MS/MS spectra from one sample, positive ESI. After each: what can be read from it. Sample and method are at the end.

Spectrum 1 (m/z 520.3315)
133.0855: 100 [C6H13O3+ (*CCOCCOCCO)]; 177.1117: 26 [C8H17O4+ (*CCOCCOCCOCCO)]; 131.0700: 5 [C6H11O3+]; 503.3046: 4; 221.1377: 4
Interpretation: [M+NH4]+ of C22H46O12, probably undecaethylene glycol, OCCOCCOCCOCCOCCOCCOCCOCCOCCOCCOCCO. Class: Organooxygen compounds. (p = 0.87). Elutes at 219 s.
Structure candidates for C22H46O12 [M+NH4]+, most likely first: undecaethylene glycol, OCCOCCOCCOCCOCCOCCOCCOCCOCCOCCOCCO: 0.87 | something else: 0.13

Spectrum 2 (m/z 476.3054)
133.0857: 100 [C6H13O3+ (*CCOCCOCCO)]; 177.1119: 29 [C8H17O4+ (*CCOCCOCCOCCO)]; 459.2795: 7 [C20H43O11+ (NH3 lost)]; 131.0702: 4 [C6H11O3+]; 221.1378: 4 [C10H21O5+ (*CCOCCOCCOCCOCCO)]
Interpretation: [M+NH4]+ of C20H42O11, probably decaethylene glycol, OCCOCCOCCOCCOCCOCCOCCOCCOCCOCCO. Class: Organooxygen compounds. (p = 0.87). Elutes at 222 s.
Structure candidates for C20H42O11 [M+NH4]+, most likely first: decaethylene glycol, OCCOCCOCCOCCOCCOCCOCCOCCOCCOCCO: 0.87 | something else: 0.13

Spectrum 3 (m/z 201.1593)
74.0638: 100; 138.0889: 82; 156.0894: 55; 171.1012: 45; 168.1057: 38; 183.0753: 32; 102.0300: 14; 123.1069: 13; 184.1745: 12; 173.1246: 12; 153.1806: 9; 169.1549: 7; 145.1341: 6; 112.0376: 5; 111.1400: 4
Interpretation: Ion formula probably C10H21N2O2+. This scan alone may not settle the call. Some main peaks are unassigned, so the spectrum may be mixed. Elutes at 224 s.

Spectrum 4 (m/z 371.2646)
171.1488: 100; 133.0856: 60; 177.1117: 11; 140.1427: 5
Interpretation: Small ions: 140.1427 C9H18N+. Ranked ion formulas (unconfirmed): C18H35N4O4+, score 0.26. Elutes at 225 s.

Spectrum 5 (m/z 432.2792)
133.0854: 100 [C6H13O3+ (*CCOCCOCCO)]; 177.1114: 16 [C8H17O4+ (*CCOCCOCCOCCO)]; 100.1117: 11; 131.0697: 4 [C6H11O3+]
Interpretation: [M+NH4]+ of C18H38O10, probably Nonaethylene glycol, OCCOCCOCCOCCOCCOCCOCCOCCOCCO. Class: Organooxygen compounds. (p = 0.75). Elutes at 226 s.
Structure candidates for C18H38O10 [M+NH4]+, most likely first: Nonaethylene glycol, OCCOCCOCCOCCOCCOCCOCCOCCOCCO: 0.75 | something else: 0.25

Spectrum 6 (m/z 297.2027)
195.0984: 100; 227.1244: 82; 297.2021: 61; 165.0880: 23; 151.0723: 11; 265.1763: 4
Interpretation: Ranked ion formulas (unconfirmed): C15H30NaO4+, score 0.12. Elutes at 227 s.

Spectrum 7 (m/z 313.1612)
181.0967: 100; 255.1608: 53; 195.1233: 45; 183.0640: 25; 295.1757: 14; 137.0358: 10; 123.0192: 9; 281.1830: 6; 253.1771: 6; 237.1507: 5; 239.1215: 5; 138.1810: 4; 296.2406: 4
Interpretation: Ion formula probably C14H26NaO6+. This scan alone may not settle the call. Elutes at 235 s.

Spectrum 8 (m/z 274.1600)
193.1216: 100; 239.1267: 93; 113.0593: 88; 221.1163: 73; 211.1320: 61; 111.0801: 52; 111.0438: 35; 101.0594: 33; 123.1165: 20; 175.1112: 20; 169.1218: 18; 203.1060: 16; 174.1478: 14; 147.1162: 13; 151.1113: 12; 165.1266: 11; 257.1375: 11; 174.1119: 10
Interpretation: Small ions: 147.1162 C11H15+. Elutes at 236 s.

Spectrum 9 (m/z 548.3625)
133.0854: 100 [C6H13O3+]; 143.1062: 23 [C8H15O2+]; 99.0802: 20 [C6H11O+]; 187.1322: 18 [C10H19O3+]; 177.1114: 18 [C8H17O4+]; 103.0385: 13 [C4H7O3+]; 117.0543: 9 [C5H9O3+]; 288.1535: 8; 195.1221: 6 [C8H19O5+]; 131.0700: 4 [C6H11O3+]; 231.1584: 4 [C12H23O4+]; 300.1258: 4; 299.1186: 4; 151.0958: 4 [C6H15O4+]; 117.0912: 4
Interpretation: C24H54NO12+; most likely C24H50O12 as [M+NH4]+. No structure assigned. Class: Organooxygen compounds. (p = 0.81). Elutes at 237 s.

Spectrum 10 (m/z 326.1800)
133.0855: 100 [C6H13O3+]; 326.1804: 70 [precursor]; 221.1013: 44 [C9H17O6+]; 309.1537: 39 [C13H25O8+ (NH3 lost)]; 133.0493: 18 [C5H9O4+]; 177.1116: 15 [C8H17O4+]; 221.1379: 13 [C10H21O5+]; 177.0753: 8 [C7H13O5+]
Interpretation: [M+NH4]+ of C13H24O8; best candidate, uncertain: 1,3,6,9,12,15,18-heptaoxacycloicosan-2-one, O=C1OCCOCCOCCOCCOCCOCCO1. (p = 0.70). Elutes at 239 s.
Structure candidates for C13H24O8 [M+NH4]+, most likely first: 1,3,6,9,12,15,18-heptaoxacycloicosan-2-one, O=C1OCCOCCOCCOCCOCCOCCO1: 0.70 | 1,4,7,10,13,16-hexaoxacyclooctadecane-2-carboxylic acid, O=C(O)C1COCCOCCOCCOCCOCCO1: 0.05 | something else: 0.25

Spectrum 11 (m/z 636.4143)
133.0854: 100 [C6H13O3+]; 103.0387: 24 [C4H7O3+]; 99.0802: 20 [C6H11O+]; 143.1059: 13 [C8H15O2+]; 177.1121: 10 [C8H17O4+]; 131.0703: 9 [C6H11O3+]; 187.1323: 8 [C10H19O3+]; 117.0539: 8 [C5H9O3+]; 195.0974: 4; 592.2833: 3; 239.1502: 3; 111.9270: 3; 289.3101: 3
Interpretation: Ion formula probably C28H62NO14+. (p = 0.64). Elutes at 242 s.
Structure candidates for C28H58O14 [M+NH4]+, most likely first: OCCOCCOCCOCCOCCOCCOCCCCOCCOCCOCCOCCOCCOCCO (in silico): 0.08 | OCCOCCOCCOCCOCCOCCCCOCCOCCOCCOCCOCCOCCOCCO (in silico): 0.03 | something else: 0.89

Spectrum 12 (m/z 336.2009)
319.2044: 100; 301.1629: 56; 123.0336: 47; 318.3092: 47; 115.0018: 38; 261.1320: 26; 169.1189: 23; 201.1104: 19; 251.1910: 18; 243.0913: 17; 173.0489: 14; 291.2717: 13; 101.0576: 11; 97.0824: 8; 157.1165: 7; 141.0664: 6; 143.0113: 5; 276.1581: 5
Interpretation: Precursor loses H2O + NH3 to 301.1629. Small ions: 115.0018 C4H3O4+. Elutes at 246 s.

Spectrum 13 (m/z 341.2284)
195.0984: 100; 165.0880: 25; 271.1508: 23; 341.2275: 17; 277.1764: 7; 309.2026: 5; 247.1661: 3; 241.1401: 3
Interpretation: Unassigned. Elutes at 252 s.

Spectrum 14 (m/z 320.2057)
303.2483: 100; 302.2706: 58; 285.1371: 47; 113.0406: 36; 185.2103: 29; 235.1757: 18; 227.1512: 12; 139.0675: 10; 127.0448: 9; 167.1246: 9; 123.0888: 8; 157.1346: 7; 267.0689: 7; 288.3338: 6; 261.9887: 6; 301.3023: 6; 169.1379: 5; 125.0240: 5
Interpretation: Ion formula C15H30NO6+; adduct and structure open. This scan alone may not settle the call. Some main peaks are unassigned, so the spectrum may be mixed. Elutes at 253 s.

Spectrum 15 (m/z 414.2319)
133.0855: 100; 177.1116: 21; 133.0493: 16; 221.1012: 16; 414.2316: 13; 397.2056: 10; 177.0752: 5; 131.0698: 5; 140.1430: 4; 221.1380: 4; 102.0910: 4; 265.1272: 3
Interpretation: Ranked ion formulas (unconfirmed): C17H36NO10+, score 0.78. Top candidate: [M+NH4]+ of C17H32O10. Under C17H36NO10+: peaks explained: 397.2056 C17H33O10+, 221.1380 C10H21O5+, 221.1012 C9H17O6+, 177.1116 C8H17O4+, 177.0752 C7H13O5+, 133.0855 C6H13O3+, 133.0493 C5H9O4+, 131.0698 C6H11O3+. Elutes at 255 s.

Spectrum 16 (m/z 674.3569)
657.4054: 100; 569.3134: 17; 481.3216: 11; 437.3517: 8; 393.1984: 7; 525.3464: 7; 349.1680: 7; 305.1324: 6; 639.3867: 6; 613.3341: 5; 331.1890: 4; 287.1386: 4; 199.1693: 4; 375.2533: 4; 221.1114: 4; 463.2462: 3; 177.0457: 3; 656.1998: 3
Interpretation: Ion formula C29H56NO16+; adduct and structure open. This scan alone may not settle the call. Some main peaks are unassigned, so the spectrum may be mixed. Elutes at 261 s.

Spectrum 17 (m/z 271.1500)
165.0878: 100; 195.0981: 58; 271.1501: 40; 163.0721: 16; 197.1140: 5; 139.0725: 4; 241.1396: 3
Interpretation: No annotation. Elutes at 263 s.

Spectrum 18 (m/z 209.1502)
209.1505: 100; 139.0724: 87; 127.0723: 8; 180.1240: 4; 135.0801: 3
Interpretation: Ranked ion formulas (unconfirmed): C11H22NaO2+, score 0.12. Elutes at 264 s.

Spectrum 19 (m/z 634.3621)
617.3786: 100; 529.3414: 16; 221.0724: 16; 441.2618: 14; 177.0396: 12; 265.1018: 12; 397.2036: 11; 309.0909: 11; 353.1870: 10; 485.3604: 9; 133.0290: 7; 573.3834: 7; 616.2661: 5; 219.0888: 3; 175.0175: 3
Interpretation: Ion formula C27H56NO15+; adduct and structure open. This scan alone may not settle the call. Some main peaks are unassigned, so the spectrum may be mixed. Elutes at 266 s.

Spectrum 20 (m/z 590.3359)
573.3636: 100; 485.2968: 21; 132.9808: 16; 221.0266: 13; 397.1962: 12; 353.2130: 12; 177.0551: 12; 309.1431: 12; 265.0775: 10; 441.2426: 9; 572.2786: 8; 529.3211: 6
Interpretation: Ion formula C25H52NO14+; adduct and structure open. This scan alone may not settle the call. Some main peaks are unassigned, so the spectrum may be mixed. Elutes at 267 s.

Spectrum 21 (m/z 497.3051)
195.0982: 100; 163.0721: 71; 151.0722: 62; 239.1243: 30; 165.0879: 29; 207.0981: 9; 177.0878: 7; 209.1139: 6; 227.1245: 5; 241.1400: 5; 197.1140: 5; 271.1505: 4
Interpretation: Ranked ion formulas (unconfirmed): C25H46NaO8+, score 0.20. Elutes at 267 s.

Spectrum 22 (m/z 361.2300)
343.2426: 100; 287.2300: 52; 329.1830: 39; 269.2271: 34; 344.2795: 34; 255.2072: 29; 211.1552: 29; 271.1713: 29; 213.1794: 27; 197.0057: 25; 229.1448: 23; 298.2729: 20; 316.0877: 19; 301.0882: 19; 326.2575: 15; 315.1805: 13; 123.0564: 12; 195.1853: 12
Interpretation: Precursor loses C2H2O3 to 287.2300. Elutes at 269 s.

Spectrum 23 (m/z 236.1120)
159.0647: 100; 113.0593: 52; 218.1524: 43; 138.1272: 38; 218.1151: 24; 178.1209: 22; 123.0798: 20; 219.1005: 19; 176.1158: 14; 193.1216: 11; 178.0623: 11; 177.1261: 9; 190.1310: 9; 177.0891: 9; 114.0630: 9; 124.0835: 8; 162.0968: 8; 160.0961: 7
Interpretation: Ion formula probably C9H18NO6+. The call may need more than this one scan. Elutes at 269 s.

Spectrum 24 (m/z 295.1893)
295.1861: 100 [precursor]; 221.1147: 26; 137.0958: 25 [C9H13O+]; 123.0801: 25 [C8H11O+]; 237.1092: 23; 235.0957: 19; 99.0439: 18 [C5H7O2+]; 277.1404: 17; 237.1455: 17; 109.1009: 16 [C8H13+]; 95.0854: 15 [C7H11+]; 159.1163: 12 [C12H15+]; 151.0726: 11; 277.1758: 10; 123.0411: 10; 265.1767: 9; 225.1450: 9; 179.1063: 8 [C11H15O2+]
Interpretation: Ion formula probably C17H27O4+. This scan alone may not settle the call. (p = 0.79). Elutes at 272 s.

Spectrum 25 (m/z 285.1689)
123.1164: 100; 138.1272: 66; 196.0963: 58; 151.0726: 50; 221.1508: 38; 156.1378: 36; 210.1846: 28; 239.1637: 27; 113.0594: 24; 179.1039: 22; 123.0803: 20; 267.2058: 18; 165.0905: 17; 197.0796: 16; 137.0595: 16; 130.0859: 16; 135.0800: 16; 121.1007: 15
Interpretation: Ion formula probably C15H25O5+. This scan alone may not settle the call. Elutes at 273 s.

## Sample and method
Sample origin: Homo sapiens
Mass spectrometer: LTQ Orbitrap Velos
Study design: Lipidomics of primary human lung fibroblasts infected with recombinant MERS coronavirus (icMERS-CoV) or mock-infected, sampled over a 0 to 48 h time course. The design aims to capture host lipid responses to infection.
This injection: treatment: mock infection (control); method: lipidomics LC-MS/MS, HSST3 column, positive mode; material: primary lung fibroblasts; time: 36 h
Study: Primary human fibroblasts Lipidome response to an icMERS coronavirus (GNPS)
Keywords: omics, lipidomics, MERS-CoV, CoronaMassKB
